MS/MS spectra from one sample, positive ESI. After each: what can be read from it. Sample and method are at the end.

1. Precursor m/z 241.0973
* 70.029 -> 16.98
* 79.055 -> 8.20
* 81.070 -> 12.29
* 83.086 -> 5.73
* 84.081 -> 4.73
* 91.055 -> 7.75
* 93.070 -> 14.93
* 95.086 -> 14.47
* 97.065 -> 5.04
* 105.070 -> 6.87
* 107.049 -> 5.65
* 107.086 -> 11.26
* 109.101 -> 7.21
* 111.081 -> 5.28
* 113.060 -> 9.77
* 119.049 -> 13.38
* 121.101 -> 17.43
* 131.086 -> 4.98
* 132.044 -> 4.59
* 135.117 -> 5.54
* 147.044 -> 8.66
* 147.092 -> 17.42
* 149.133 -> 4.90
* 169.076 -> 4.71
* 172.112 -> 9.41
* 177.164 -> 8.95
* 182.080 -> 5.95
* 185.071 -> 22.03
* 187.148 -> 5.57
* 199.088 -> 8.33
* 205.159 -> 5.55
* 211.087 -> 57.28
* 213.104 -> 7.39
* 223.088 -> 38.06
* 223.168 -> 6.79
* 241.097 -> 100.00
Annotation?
Best ion formula, uncertain: C14H13N2O2+. (p = 0.60). Retention time: 578 s.
Assigned peaks: 70.029 = C3H4NO+; 79.055 = C6H7+; 81.070 = C6H9+; 91.055 = C7H7+; 93.070 = C7H9+; 97.065 = C6H9O+; 105.070 = C8H9+; 107.049 = C7H7O+; 113.060 = C6H9O2+; 119.049 = C8H7O+; 131.086 = C10H11+; 132.044 = C8H6NO+; 147.044 = C9H7O2+ (C5H6N2 lost); 169.076 = C11H9N2+ (C3H4O2 lost); 185.071 = C11H9N2O+ (C3H4O lost); 199.088 = C12H11N2O+ (C2H2O lost); 211.087 = C13H11N2O+ (CH2O lost); 241.097 = C14H13N2O2+ precursor

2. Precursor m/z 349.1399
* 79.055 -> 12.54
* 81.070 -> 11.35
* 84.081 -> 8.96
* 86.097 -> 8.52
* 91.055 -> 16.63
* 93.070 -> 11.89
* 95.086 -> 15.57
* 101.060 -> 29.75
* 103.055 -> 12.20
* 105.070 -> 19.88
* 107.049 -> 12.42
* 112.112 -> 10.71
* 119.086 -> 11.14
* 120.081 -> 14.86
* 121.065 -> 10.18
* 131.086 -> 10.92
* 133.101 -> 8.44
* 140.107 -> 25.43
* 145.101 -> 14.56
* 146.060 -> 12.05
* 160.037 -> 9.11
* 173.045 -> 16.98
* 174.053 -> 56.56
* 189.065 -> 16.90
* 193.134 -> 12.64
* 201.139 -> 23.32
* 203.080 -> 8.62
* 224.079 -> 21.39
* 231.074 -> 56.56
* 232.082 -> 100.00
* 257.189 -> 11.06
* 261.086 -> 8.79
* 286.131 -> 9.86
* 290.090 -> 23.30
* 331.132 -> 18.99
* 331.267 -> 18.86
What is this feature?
Best ion formula, uncertain: C17H21N2O6+. A better scan would help confirm this. (p = 0.76). Retention time: 552 s.
Assigned peaks: 79.055 = C6H7+; 81.070 = C6H9+; 84.081 = C5H10N+; 86.097 = C5H12N+; 91.055 = C7H7+; 93.070 = C7H9+; 95.086 = C7H11+; 101.060 = C5H9O2+; 103.055 = C8H7+; 105.070 = C8H9+; 107.049 = C7H7O+; 112.112 = C7H14N+; 119.086 = C9H11+; 120.081 = C8H10N+; 121.065 = C8H9O+; 131.086 = C10H11+; 133.101 = C10H13+; 140.107 = C8H14NO+; 145.101 = C11H13+; 146.060 = C9H8NO+; 173.045 = C7H9O5+; 189.065 = C10H9N2O2+; 193.134 = C11H17N2O+; 201.139 = C13H17N2+; 224.079 = C10H12N2O4+•; 231.074 = C9H13NO6+•; 232.082 = C9H14NO6+; 290.090 = C14H14N2O5+•

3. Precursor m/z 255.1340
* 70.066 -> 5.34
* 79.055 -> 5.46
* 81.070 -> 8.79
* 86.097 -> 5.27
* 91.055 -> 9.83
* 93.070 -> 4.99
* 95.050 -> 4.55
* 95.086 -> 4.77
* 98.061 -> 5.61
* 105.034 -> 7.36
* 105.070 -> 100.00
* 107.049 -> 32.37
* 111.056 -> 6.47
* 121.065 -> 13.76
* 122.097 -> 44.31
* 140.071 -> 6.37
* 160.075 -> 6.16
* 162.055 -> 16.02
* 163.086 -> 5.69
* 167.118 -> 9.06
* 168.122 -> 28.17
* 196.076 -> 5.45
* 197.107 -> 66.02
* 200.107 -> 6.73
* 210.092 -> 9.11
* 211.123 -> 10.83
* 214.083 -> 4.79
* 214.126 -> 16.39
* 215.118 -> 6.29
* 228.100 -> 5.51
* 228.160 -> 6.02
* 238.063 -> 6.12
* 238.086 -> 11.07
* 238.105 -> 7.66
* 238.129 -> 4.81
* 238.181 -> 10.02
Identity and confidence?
Best ion formula, uncertain: C12H19N2O4+. (p = 0.67). Retention time: 582 s.
Assigned peaks: 70.066 = C4H8N+; 79.055 = C6H7+; 81.070 = C6H9+; 86.097 = C5H12N+; 91.055 = C7H7+; 93.070 = C7H9+; 95.050 = C6H7O+; 95.086 = C7H11+; 98.061 = C5H8NO+; 105.034 = C7H5O+; 105.070 = C8H9+; 107.049 = C7H7O+; 111.056 = C5H7N2O+; 121.065 = C8H9O+; 122.097 = C8H12N+; 140.071 = C7H10NO2+; 160.075 = C10H10NO+ (C2H9NO3 lost); 162.055 = C9H8NO2+ (C3H11NO2 lost); 163.086 = C9H11N2O+ (C3H8O3 lost); 167.118 = C9H15N2O+ (C3H4O3 lost)

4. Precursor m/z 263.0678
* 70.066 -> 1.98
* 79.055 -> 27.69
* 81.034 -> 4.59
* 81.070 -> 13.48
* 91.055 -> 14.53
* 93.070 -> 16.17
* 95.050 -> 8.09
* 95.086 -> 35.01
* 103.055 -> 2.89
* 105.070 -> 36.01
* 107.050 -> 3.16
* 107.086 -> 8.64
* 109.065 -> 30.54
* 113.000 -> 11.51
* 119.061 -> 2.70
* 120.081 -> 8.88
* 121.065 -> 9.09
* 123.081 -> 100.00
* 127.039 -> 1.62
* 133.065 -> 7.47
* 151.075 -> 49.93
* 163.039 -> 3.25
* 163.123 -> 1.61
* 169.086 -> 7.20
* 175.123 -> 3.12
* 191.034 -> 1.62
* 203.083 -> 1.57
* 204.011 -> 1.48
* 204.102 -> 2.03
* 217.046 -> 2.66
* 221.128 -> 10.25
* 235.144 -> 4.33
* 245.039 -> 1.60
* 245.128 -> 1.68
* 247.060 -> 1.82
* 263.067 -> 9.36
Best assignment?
Best ion formula, uncertain: C10H16O6P+. (p = 0.51). Retention time: 547 s.
Possible structures for C10H15O6P [M+H]+ (probability): 0.13 COP1(=O)OCC2COC(=O)C2=C(C(C)C)O1; 0.03 CCCC1=C2C(=O)OCC2COP(=O)(OC)O1; 0.84 something else
Assigned peaks: 79.055 = C6H7+; 81.034 = C5H5O+; 81.070 = C6H9+; 91.055 = C7H7+; 93.070 = C7H9+; 95.050 = C6H7O+; 95.086 = C7H11+; 105.070 = C8H9+; 107.086 = C8H11+; 109.065 = C7H9O+; 113.000 = CH6O4P+; 121.065 = C8H9O+; 123.081 = C8H11O+; 133.065 = C9H9O+; 151.075 = C9H11O2+; 169.086 = C9H13O3+ (CH3O3P lost); 263.067 = C10H16O6P+ precursor

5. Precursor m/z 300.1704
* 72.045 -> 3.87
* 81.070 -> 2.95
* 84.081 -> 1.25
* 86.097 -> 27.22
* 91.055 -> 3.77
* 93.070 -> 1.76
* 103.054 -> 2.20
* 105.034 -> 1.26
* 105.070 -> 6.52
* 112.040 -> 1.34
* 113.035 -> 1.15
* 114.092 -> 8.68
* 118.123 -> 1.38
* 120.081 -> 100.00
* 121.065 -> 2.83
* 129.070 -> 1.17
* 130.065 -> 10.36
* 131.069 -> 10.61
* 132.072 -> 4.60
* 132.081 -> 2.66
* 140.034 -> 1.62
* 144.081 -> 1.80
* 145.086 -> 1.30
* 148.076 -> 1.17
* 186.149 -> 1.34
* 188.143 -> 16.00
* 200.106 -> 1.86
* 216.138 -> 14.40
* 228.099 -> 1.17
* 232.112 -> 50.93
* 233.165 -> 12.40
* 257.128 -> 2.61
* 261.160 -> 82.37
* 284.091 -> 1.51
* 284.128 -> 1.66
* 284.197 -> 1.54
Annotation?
Ranked ion formulas (unconfirmed): C17H22N3O2+ (score 0.77, explains 88%). The first would be C17H21N3O2 as [M+H]+. Under C17H22N3O2+: fragment formulas: 261.160 C15H21N2O2+, 233.165 C14H21N2O+, 216.138 C14H18NO+, 188.143 C13H18N+, 130.065 C9H8N+, 120.081 C8H10N+, 114.092 C6H12NO+, 105.070 C8H9+, 86.097 C5H12N+. Retention time: 564 s.

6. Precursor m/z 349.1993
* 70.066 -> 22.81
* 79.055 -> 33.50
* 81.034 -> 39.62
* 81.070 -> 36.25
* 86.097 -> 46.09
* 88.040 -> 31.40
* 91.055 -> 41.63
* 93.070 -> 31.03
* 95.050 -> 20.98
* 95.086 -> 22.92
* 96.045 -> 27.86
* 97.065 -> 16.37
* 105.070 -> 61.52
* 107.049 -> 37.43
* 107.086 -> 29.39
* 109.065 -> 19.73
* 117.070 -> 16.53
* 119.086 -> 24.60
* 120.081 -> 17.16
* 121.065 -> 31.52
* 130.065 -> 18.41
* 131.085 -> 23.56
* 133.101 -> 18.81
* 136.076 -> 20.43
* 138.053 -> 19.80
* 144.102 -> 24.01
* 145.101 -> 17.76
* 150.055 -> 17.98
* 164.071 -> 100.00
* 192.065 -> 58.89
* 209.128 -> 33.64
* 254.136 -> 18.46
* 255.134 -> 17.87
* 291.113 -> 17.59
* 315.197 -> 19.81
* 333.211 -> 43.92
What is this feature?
Low-mass fragments fit 145.101 C11H13+, 144.102 C7H14NO2+, 136.076 C8H10NO+, 133.101 C10H13+, 131.085 C10H11+, 130.065 C9H8N+, 121.065 C8H9O+, 120.081 C8H10N+, 119.086 C9H11+, 117.070 C9H9+, 109.065 C7H9O+, 107.086 C8H11+, 107.049 C7H7O+, 105.070 C8H9+, 97.065 C6H9O+, 96.045 C5H6NO+, 95.086 C7H11+, 95.050 C6H7O+, 93.070 C7H9+, 91.055 C7H7+, 88.040 C3H6NO2+, 86.097 C5H12N+, 81.070 C6H9+. Retention time: 560 s.

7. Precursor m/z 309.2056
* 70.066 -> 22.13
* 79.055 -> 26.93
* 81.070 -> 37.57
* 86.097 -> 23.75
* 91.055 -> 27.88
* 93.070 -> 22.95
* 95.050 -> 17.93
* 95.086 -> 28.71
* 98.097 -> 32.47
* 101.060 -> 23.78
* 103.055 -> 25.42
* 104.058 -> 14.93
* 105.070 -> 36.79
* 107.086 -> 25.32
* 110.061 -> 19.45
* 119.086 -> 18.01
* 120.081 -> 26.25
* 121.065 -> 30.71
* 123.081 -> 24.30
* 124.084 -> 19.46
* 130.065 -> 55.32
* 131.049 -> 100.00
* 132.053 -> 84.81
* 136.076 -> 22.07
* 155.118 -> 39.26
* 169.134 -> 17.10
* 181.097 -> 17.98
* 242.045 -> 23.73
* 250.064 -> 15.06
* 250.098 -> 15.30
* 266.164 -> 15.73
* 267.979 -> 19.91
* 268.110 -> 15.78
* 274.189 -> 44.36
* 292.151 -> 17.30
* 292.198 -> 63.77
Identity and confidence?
Low-mass fragments fit 130.065 C9H8N+, 123.081 C8H11O+, 121.065 C8H9O+, 120.081 C8H10N+, 119.086 C9H11+, 107.086 C8H11+, 105.070 C8H9+, 103.055 C8H7+, 101.060 C5H9O2+, 98.097 C6H12N+, 95.086 C7H11+, 95.050 C6H7O+, 93.070 C7H9+, 91.055 C7H7+, 86.097 C5H12N+, 81.070 C6H9+, 79.055 C6H7+. Retention time: 569 s.

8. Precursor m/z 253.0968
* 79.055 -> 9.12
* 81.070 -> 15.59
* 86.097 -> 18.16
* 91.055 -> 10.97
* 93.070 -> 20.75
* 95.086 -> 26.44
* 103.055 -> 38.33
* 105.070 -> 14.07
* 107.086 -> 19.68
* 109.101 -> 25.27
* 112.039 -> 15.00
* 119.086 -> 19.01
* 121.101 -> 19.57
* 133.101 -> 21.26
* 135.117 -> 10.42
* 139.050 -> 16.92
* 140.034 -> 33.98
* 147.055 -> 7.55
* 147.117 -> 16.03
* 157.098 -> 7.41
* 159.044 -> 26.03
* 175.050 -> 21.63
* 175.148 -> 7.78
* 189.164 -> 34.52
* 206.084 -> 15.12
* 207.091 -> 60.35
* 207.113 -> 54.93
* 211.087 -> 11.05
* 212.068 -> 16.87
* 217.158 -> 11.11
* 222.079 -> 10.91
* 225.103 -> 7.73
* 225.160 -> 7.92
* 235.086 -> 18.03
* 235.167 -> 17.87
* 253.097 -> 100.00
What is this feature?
Best ion formula, uncertain: C15H13N2O2+. A better scan would help confirm this. Retention time: 585 s.

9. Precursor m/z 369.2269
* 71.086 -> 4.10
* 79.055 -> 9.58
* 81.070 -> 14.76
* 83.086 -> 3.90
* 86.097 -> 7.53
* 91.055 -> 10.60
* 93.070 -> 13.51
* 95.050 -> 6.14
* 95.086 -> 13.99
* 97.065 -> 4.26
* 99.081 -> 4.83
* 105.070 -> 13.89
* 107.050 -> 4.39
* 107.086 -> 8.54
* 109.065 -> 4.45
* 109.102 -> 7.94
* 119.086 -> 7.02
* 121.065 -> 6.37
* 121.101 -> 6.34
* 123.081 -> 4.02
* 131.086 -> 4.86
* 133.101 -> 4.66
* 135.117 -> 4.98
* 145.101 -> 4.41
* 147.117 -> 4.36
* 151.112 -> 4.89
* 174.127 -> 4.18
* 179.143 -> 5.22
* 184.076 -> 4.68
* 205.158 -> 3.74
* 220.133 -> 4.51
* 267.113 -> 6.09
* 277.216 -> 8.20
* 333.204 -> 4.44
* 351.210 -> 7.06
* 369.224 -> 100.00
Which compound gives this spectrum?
Low-mass fragments fit 151.112 C10H15O+, 147.117 C11H15+, 145.101 C11H13+, 135.117 C10H15+, 133.101 C10H13+, 131.086 C10H11+, 123.081 C8H11O+, 121.101 C9H13+, 121.065 C8H9O+, 119.086 C9H11+, 109.102 C8H13+, 109.065 C7H9O+, 107.086 C8H11+, 107.050 C7H7O+, 105.070 C8H9+, 99.081 C6H11O+, 97.065 C6H9O+, 95.086 C7H11+, 95.050 C6H7O+, 93.070 C7H9+, 91.055 C7H7+, 86.097 C5H12N+, 81.070 C6H9+, 79.055 C6H7+. Retention time: 579 s.

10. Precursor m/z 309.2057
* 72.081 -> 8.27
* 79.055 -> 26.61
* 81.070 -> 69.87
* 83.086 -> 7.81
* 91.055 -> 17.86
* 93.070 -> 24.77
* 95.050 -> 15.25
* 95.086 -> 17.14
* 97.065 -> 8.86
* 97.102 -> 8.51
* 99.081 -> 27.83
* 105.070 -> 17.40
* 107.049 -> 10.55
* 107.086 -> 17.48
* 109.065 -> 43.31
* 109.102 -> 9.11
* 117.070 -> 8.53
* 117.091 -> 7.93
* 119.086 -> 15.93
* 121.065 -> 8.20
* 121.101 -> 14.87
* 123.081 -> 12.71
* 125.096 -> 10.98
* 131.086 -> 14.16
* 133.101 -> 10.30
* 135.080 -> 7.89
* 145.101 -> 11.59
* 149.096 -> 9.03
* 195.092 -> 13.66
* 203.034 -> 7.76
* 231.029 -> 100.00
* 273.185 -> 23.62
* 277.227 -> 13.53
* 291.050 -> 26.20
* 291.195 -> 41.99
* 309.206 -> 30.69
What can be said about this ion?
Ion formula C18H29O4+; adduct and structure open. (p = 0.96). Retention time: 549 s.
Assigned peaks: 79.055 = C6H7+; 81.070 = C6H9+; 83.086 = C6H11+; 91.055 = C7H7+; 93.070 = C7H9+; 95.050 = C6H7O+; 95.086 = C7H11+; 97.065 = C6H9O+; 97.102 = C7H13+; 99.081 = C6H11O+; 105.070 = C8H9+; 107.049 = C7H7O+; 107.086 = C8H11+; 109.065 = C7H9O+; 109.102 = C8H13+; 117.070 = C9H9+; 117.091 = C6H13O2+; 119.086 = C9H11+; 121.065 = C8H9O+; 121.101 = C9H13+; 123.081 = C8H11O+; 125.096 = C8H13O+; 131.086 = C10H11+; 133.101 = C10H13+; 135.080 = C9H11O+; 145.101 = C11H13+; 149.096 = C10H13O+; 273.185 = C18H25O2+ (2 H2O lost); 291.195 = C18H27O3+ (H2O lost); 309.206 = C18H29O4+ precursor

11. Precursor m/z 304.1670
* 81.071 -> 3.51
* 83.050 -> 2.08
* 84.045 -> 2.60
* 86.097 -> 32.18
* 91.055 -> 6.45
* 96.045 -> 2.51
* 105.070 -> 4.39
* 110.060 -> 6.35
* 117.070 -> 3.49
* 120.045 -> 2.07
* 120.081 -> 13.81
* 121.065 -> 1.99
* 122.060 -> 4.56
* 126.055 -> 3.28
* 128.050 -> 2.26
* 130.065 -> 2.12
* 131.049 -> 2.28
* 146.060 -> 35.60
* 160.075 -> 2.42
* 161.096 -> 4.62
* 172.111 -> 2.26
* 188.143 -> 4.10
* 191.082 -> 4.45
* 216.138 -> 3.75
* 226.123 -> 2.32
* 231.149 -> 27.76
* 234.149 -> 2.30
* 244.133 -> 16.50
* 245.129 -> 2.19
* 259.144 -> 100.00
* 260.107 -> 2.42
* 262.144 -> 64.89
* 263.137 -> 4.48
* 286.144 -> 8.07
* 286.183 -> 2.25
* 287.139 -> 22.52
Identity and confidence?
Low-mass fragments fit 120.081 C8H10N+, 110.060 C6H8NO+, 91.055 C7H7+, 86.097 C5H12N+. Retention time: 587 s.

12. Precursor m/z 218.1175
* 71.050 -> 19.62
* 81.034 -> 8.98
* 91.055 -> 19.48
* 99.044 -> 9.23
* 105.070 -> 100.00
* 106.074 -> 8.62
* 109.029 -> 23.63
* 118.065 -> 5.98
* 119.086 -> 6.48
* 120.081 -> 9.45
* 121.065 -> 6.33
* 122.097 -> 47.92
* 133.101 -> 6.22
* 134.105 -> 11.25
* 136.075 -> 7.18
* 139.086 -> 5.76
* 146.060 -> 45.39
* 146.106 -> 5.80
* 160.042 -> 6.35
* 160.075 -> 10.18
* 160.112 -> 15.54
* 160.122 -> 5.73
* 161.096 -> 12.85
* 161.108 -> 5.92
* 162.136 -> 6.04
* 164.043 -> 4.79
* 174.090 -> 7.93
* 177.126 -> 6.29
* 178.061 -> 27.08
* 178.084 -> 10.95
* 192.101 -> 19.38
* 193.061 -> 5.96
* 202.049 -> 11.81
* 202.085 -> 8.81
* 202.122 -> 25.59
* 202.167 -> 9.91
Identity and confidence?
C13H16NO2+; most likely C13H15NO2 as [M+H]+. No structure assigned. (p = 0.84). Retention time: 557 s.
Possible structures for C13H15NO2 [M+H]+ (probability): 0.13 CC(=O)C=CC(=O)NCCc1ccccc1 (in silico); 0.87 something else
Assigned peaks: 71.050 = C4H7O+; 81.034 = C5H5O+; 91.055 = C7H7+; 99.044 = C5H7O2+; 105.070 = C8H9+; 109.029 = C6H5O2+; 118.065 = C8H8N+; 119.086 = C9H11+ (C4H5NO2 lost); 120.081 = C8H10N+ (C5H6O2 lost); 121.065 = C8H9O+ (C5H7NO lost); 122.097 = C8H12N+ (C5H4O2 lost); 133.101 = C10H13+ (C3H3NO2 lost); 136.075 = C8H10NO+ (C5H6O lost); 146.060 = C9H8NO+ (C4H8O lost); 160.075 = C10H10NO+ (C3H6O lost); 160.112 = C11H14N+ (C2H2O2 lost); 161.096 = C11H13O+ (C2H3NO lost); 192.101 = C11H14NO2+ (C2H2 lost)

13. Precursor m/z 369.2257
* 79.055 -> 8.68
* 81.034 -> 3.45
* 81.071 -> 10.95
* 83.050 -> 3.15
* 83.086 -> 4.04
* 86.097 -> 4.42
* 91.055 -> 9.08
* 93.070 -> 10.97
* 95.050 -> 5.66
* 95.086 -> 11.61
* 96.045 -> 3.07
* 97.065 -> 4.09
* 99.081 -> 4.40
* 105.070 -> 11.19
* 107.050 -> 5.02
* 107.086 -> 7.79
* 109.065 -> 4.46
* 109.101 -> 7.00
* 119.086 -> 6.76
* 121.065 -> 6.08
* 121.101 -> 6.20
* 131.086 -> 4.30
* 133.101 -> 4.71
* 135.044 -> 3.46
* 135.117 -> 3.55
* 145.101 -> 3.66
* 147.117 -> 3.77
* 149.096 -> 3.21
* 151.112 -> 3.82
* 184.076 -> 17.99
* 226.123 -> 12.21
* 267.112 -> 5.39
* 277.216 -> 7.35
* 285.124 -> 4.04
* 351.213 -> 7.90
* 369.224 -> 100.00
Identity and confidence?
Low-mass fragments fit 151.112 C10H15O+, 149.096 C10H13O+, 147.117 C11H15+, 145.101 C11H13+, 135.117 C10H15+, 133.101 C10H13+, 131.086 C10H11+, 121.101 C9H13+, 121.065 C8H9O+, 119.086 C9H11+, 109.101 C8H13+, 109.065 C7H9O+, 107.086 C8H11+, 107.050 C7H7O+, 105.070 C8H9+, 99.081 C6H11O+, 97.065 C6H9O+, 96.045 C5H6NO+, 95.086 C7H11+, 95.050 C6H7O+, 93.070 C7H9+, 91.055 C7H7+, 86.097 C5H12N+, 83.086 C6H11+. Retention time: 581 s.

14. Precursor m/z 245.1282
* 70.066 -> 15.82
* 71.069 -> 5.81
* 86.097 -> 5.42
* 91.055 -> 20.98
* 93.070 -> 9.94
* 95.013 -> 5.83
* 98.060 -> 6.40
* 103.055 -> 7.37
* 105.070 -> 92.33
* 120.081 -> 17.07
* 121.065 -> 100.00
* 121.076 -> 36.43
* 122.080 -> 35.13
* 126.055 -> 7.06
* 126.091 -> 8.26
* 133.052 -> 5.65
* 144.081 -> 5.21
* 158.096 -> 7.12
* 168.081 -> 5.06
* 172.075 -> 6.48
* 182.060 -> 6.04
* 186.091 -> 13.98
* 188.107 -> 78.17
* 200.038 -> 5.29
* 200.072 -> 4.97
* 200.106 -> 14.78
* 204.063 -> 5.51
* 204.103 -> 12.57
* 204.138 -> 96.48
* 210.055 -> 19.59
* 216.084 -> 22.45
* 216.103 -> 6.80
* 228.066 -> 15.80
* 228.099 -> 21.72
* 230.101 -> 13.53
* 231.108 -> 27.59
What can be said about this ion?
C14H17N2O2+; most likely C14H16N2O2 as [M+H]+. No structure assigned. (p = 0.90). Retention time: 582 s.
Assigned peaks: 70.066 = C4H8N+; 86.097 = C5H12N+; 91.055 = C7H7+; 93.070 = C7H9+; 95.013 = C5H3O2+; 98.060 = C5H8NO+; 103.055 = C8H7+; 105.070 = C8H9+; 120.081 = C8H10N+; 121.065 = C8H9O+; 121.076 = C7H9N2+; 126.055 = C6H8NO2+; 126.091 = C7H12NO+; 144.081 = C10H10N+; 168.081 = C12H10N+ (C2H7NO2 lost); 172.075 = C11H10NO+ (C3H7NO lost); 182.060 = C12H8NO+ (C2H9NO lost); 188.107 = C12H14NO+ (C2H3NO lost); 200.072 = C12H10NO2+ (C2H7N lost); 216.103 = C13H14NO2+ (CH3N lost)

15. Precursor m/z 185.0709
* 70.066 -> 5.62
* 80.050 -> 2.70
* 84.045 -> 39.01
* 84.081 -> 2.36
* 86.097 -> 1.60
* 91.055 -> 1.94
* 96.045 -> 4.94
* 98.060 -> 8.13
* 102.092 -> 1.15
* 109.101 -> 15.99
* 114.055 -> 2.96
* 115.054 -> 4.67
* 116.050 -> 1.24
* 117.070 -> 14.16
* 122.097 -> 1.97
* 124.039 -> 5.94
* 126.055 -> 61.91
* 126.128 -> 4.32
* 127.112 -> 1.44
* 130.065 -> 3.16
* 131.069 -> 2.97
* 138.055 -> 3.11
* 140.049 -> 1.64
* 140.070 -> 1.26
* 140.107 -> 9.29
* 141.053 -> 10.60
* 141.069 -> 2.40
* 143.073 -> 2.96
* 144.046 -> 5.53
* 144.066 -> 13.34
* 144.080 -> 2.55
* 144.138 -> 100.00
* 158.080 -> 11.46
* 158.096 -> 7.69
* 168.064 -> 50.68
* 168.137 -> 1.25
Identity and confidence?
Low-mass fragments fit 117.070 C9H9+, 109.101 C8H13+, 84.045 C4H6NO+. Retention time: 574 s.

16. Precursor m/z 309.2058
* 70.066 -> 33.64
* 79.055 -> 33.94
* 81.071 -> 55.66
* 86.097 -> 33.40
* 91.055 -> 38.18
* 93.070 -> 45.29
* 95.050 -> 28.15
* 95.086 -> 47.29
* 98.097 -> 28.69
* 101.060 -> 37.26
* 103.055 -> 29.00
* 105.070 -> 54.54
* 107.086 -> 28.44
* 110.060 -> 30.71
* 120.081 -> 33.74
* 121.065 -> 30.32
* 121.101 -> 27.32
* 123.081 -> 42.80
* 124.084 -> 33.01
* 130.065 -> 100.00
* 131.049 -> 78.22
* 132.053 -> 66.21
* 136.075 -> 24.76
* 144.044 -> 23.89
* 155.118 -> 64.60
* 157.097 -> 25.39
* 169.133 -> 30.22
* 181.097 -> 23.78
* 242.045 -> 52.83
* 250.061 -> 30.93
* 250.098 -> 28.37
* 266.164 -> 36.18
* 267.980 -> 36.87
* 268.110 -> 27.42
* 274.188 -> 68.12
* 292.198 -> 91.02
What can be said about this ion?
Low-mass fragments fit 130.065 C9H8N+, 123.081 C8H11O+, 121.101 C9H13+, 121.065 C8H9O+, 120.081 C8H10N+, 107.086 C8H11+, 105.070 C8H9+, 103.055 C8H7+, 101.060 C5H9O2+, 98.097 C6H12N+, 95.086 C7H11+, 95.050 C6H7O+, 93.070 C7H9+, 91.055 C7H7+, 86.097 C5H12N+. Retention time: 569 s.

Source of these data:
Mass spectrometer: Q Exactive
Extract: methanol
Medium: YMS
Run type: medium control
Dataset: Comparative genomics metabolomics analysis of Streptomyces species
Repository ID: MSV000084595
